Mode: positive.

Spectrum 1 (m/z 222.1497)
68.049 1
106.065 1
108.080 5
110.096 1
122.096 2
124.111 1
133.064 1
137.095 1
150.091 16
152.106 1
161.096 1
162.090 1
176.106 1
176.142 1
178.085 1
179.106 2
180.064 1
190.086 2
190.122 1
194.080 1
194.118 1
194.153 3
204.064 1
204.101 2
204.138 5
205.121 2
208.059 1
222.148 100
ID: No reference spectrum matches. Formula: undetermined. By mass alone: 150.091 C9H12NO+, 122.096 C8H12N+, 110.096 C7H12N+, 108.080 C7H10N+, 106.065 C7H8N+. Observed at 3.2 min.

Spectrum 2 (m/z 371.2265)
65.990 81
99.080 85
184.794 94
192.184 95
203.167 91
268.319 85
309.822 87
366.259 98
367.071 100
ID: Composition C16H35O9+; not identified further. This scan alone may not settle the call. Observed at 3.2 min.

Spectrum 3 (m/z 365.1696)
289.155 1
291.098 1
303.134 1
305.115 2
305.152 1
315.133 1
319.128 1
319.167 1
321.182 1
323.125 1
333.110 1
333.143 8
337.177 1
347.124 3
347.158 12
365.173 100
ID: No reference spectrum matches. Candidate ion formulas, none certain: C18H25N2O6+ (43% of fragment height). Top candidate: [M+H]+ of C18H24N2O6. Under C18H25N2O6+: fragments: 347.158 C18H23N2O5+, 333.143 C17H21N2O5+, 319.128 C16H19N2O5+, 315.133 C17H19N2O4+. Precursor loses H2O to 347.158, CH4O to 333.143. Observed at 3.2 min.

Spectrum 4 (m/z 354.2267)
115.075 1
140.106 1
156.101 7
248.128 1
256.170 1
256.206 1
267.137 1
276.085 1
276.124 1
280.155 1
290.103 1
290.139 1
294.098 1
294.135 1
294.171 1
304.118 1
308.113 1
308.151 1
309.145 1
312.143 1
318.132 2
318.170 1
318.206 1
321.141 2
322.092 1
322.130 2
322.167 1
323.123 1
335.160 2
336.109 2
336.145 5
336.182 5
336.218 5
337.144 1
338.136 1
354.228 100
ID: Tentative composition C19H32NO5+. Observed at 3.3 min.

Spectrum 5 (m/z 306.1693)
96.080 1 C6H10N+
127.075 1 C7H11O2+
205.085 1 C12H13O3+
228.138 1 C15H18NO+
256.132 2 C16H18NO2+
260.164 1 C16H22NO2+
262.216 6
274.143 5 C16H20NO3+
288.159 6 C17H22NO3+
306.169 100 C17H24NO4+ (precursor)
ID: Ion C17H24NO4+, likely [M+H]+ of C17H23NO4; structure open. Observed at 3.3 min.
Candidates for C17H23NO4 [M+H]+, with the chance of each: 0.21 COC1CC=C2CCN3CCCC4(O)COC(=O)C=C4C23C1; 0.06 COC1CC=C2CCN3CCCC4(CO)OC(=O)C=C4C23C1; 0.04 CCC1=CC2CC3(OC(=O)C=C13)C1CCC(C(OC)OC)N21; 0.03 COC(=O)CCC1CC2=CC(=O)OC23CC1N1CCCCC13 (in silico); 0.66 something else

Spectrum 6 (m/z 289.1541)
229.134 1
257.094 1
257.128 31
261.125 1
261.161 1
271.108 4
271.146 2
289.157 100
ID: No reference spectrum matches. Candidate ion formulas, none certain: C16H21N2O3+ (43% of fragment height). Top candidate: [M+H]+ of C16H20N2O3. Under C16H21N2O3+: fragment formulas: 257.128 C15H17N2O2+, 229.134 C14H17N2O+. Precursor loses CH4O to 257.128. Observed at 3.3 min.

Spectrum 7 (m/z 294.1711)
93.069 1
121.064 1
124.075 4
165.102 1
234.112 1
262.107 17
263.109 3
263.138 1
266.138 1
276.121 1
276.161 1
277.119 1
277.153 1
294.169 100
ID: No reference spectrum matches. Formula: undetermined. By mass alone: 124.075 C7H10NO+, 93.069 C7H9+. Observed at 3.4 min.

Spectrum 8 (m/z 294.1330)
124.075 2
140.166 2
202.144 3
216.102 3
234.075 2
234.113 4
244.097 3
248.130 3
262.106 100 C14H16NO4+
266.102 3
276.123 30
276.159 6
294.130 95 C15H20NO5+ (precursor)
ID: Ion C15H20NO5+, likely [M+H]+ of C15H19NO5; structure open. Observed at 3.5 min.

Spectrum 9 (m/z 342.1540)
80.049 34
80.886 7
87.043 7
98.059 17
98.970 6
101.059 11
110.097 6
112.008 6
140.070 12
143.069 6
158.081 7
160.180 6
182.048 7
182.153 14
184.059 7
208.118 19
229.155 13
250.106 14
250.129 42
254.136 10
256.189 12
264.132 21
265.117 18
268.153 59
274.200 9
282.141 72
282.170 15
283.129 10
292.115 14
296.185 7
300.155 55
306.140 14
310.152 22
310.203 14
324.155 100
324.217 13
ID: Composition C16H24NO7+; not identified further. This scan alone may not settle the call. Observed at 3.6 min.

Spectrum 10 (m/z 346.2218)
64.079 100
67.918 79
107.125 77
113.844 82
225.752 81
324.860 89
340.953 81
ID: Composition C17H32NO6+; not identified further. This scan alone may not settle the call. Observed at 3.6 min.

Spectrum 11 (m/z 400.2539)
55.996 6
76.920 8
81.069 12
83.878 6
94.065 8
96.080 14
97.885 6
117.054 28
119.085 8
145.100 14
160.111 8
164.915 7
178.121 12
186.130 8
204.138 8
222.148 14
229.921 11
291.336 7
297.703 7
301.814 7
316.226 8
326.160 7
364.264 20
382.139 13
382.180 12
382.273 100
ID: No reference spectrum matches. Formula: undetermined. By mass alone: 145.100 C11H13+, 119.085 C9H11+, 117.054 C5H9O3+, 96.080 C6H10N+, 94.065 C6H8N+, 81.069 C6H9+. Observed at 3.7 min.

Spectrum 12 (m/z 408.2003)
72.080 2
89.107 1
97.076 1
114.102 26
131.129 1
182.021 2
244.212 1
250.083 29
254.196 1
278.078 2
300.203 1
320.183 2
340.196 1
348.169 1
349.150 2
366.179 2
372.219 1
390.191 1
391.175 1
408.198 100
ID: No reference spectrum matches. Formula: undetermined. By mass alone: 114.102 C5H12N3+, 72.080 C4H10N+. Observed at 3.7 min.

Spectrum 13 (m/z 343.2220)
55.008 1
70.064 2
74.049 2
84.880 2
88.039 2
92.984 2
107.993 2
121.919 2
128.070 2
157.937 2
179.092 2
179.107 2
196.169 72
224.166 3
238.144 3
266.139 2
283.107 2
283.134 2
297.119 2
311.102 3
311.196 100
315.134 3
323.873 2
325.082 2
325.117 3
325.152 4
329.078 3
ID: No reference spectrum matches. Candidate ion formulas, none certain: C17H31N2O5+ (43% of fragment height). Precursor loses CH4O to 311.196. Observed at 3.7 min.

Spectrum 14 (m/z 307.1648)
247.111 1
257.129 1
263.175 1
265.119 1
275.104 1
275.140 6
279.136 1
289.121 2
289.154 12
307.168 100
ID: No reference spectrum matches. Formula: undetermined. Precursor loses H2O to 289.154, CO2 to 263.175. Observed at 3.8 min.

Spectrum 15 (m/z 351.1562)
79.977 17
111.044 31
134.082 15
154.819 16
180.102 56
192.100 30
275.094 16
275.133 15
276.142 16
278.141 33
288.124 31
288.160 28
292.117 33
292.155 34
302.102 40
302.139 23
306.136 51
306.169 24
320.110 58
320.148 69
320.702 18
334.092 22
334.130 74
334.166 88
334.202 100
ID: Tentative composition C20H24NaO4+. This scan alone may not settle the call. Some main peaks are unassigned, so the spectrum may be mixed. Observed at 3.8 min.

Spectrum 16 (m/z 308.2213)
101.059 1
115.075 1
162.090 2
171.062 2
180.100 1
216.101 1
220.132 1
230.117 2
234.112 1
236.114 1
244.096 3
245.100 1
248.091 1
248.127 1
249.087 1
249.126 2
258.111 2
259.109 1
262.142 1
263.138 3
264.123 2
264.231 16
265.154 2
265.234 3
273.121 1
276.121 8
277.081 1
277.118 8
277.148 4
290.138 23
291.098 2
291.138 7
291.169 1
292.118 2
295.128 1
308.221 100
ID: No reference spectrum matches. Formula: undetermined. Precursor loses CO2 to 264.231. By mass alone: 115.075 C6H11O2+. Observed at 3.8 min.

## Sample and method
MS platform: Q Exactive
Run type: standard
Study: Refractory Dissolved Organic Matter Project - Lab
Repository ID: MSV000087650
